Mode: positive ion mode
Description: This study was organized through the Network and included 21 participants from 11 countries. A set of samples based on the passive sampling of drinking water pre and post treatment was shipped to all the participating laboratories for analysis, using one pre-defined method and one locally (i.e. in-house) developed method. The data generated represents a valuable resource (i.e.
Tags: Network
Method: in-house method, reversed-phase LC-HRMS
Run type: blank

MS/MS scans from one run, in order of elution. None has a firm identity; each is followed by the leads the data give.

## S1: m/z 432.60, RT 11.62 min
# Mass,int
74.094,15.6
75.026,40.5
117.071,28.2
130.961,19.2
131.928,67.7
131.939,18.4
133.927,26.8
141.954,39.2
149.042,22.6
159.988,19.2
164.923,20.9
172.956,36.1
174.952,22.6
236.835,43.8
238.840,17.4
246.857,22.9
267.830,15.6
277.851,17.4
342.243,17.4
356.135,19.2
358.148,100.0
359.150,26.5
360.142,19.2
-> Likely inorganic or metal-containing ion. Estimated probability 0.65.

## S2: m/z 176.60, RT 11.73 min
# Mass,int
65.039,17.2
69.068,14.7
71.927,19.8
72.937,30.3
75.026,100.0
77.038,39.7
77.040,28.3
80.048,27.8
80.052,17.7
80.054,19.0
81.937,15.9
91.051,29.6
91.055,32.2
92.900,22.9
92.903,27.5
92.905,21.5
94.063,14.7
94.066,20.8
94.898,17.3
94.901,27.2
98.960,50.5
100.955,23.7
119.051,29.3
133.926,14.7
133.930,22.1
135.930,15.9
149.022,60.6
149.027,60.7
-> Likely inorganic or metal-containing ion. A better scan would help confirm this. Estimated probability 0.78.

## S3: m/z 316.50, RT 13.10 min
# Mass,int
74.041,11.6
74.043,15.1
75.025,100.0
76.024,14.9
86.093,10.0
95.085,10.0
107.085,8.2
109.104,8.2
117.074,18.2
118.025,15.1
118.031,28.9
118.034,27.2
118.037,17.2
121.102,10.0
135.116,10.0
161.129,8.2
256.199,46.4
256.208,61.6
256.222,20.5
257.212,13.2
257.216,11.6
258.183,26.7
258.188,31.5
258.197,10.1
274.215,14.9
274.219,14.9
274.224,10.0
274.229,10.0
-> Fragments with one fitting formula: 95.085 C7H11+.

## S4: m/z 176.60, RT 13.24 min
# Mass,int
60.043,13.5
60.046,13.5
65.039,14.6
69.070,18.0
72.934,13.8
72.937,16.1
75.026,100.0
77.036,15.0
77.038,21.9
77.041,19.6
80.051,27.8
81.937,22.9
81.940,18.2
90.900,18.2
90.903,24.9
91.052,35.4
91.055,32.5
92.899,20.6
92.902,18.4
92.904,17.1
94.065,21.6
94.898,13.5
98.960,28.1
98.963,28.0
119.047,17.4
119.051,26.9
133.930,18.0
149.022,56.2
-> Unassigned.

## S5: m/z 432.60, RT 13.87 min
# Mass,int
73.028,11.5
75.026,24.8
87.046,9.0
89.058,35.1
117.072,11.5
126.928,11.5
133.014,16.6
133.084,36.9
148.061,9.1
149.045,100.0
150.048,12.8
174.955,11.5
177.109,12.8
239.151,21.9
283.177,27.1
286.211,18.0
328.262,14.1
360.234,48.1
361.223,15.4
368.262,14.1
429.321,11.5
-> Fragments with one fitting formula: 149.045 C5H9O5+, 73.028 C3H5O2+.

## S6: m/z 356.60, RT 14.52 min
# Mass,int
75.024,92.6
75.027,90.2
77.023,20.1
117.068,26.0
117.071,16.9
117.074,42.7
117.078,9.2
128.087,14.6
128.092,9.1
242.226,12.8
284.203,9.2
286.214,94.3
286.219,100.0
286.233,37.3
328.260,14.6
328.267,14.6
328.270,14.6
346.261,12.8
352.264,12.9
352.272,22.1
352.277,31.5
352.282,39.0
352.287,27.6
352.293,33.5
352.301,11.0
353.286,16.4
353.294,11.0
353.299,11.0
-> Not annotated.

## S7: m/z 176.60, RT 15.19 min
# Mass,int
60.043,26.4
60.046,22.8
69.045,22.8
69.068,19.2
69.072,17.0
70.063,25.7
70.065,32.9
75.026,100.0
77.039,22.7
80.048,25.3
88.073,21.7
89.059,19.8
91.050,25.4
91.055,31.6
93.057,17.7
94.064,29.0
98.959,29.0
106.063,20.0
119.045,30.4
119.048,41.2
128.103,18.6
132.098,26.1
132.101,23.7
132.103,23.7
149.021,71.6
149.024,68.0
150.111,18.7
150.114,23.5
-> Unknown.

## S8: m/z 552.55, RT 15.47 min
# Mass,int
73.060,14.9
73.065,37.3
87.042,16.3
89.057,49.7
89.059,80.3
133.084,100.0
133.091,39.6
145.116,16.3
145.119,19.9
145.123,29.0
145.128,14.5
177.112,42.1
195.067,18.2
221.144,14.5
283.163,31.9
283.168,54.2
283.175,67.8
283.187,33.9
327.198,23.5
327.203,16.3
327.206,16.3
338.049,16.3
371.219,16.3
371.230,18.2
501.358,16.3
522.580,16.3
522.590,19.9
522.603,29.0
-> Fragments with one fitting formula: 145.123 C8H17O2+, 89.059 C4H9O2+, 73.065 C4H9O+. Often a marker: 89.059 (polyethylene glycol unit); isomers are possible.
